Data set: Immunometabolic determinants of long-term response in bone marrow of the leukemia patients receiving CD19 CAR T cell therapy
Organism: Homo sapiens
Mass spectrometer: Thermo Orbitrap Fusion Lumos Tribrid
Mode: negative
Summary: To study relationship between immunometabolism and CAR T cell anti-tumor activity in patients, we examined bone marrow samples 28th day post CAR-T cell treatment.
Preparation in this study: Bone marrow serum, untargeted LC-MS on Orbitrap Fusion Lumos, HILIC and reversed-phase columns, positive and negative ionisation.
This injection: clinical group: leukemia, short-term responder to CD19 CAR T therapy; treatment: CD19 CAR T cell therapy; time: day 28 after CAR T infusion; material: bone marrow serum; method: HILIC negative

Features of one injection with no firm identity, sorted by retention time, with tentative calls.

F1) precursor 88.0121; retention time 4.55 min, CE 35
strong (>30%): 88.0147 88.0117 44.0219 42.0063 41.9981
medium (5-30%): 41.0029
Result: Ion formula C3H3O3-; adduct and structure open. The selected precursor is its M+1 isotope peak.

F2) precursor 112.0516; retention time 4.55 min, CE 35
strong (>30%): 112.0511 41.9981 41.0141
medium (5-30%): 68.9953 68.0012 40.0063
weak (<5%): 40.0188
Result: [M-H]- of C4H7N3O, probably Creatinine, CN1CC(=O)NC1=N.
Structure candidates for C4H7N3O [M-H]-, most likely first: Creatinine, CN1CC(=O)NC1=N 0.75; 2-amino-N-cyanopropanamide, CC(N)C(=O)NC#N 0.04; not listed 0.21
Peaks: 112.0511 = C4H6N3O- (precursor); 41.9981 = CNO- cyanate

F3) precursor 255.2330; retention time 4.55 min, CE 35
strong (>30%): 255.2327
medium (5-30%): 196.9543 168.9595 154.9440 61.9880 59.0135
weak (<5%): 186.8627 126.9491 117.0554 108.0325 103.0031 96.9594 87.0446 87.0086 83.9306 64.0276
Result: Tentative composition C16H31O2-. Possibly formed in the source.

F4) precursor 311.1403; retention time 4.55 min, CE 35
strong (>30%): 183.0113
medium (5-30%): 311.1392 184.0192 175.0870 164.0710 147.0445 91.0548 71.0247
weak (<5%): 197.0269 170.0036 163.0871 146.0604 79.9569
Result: Ion formula C18H19N2O3-; adduct and structure open. The spectrum may be mixed.

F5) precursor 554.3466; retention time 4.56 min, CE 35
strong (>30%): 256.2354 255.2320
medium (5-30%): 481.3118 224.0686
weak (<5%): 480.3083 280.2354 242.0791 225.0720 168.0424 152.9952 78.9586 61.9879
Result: Ion formula C26H53NO9P-; adduct and structure open. Some main peaks are unassigned, so the spectrum may be mixed.

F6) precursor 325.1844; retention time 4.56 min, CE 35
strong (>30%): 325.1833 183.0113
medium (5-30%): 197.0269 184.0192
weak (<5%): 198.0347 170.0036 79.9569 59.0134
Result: Tentatively 4-dodecan-6-ylbenzenesulfonic acid, CCCCCCC(CCCCC)c1ccc(S(=O)(=O)O)cc1 or a related isomer (C18H30O3S, [M-H]-).
Structure candidates for C18H30O3S [M-H]-, most likely first: 4-dodecan-3-ylbenzenesulfonic acid, CCCCCCCCCC(CC)c1ccc(S(=O)(=O)O)cc1 0.30; 4-dodecan-2-ylbenzenesulfonic acid, CCCCCCCCCCC(C)c1ccc(S(=O)(=O)O)cc1 0.09; 4-dodecan-6-ylbenzenesulfonic acid, CCCCCCC(CCCCC)c1ccc(S(=O)(=O)O)cc1 0.03; 4-(4,6,8-trimethylnonan-3-yl)benzenesulfonic acid, CCC(c1ccc(S(=O)(=O)O)cc1)C(C)CC(C)CC(C)C 0.03; not listed 0.55
Peaks: 325.1833 = C18H29O3S- (precursor); 197.0269 = C9H9O3S-; 184.0192 = C8H8O3S-•; 183.0113 = C8H7O3S-; 59.0134 = C2H3O2-

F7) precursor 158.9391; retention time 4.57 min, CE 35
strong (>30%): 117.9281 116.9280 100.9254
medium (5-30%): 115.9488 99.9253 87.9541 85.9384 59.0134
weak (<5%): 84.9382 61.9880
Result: Reads as inorganic or metal-containing ion.

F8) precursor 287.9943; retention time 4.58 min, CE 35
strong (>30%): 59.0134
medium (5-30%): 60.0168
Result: Small ions: 59.0134 C2H3O2-. Ranked ion formulas (unconfirmed): C8H8N3O5P2- (score 0.43, explains 63%). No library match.
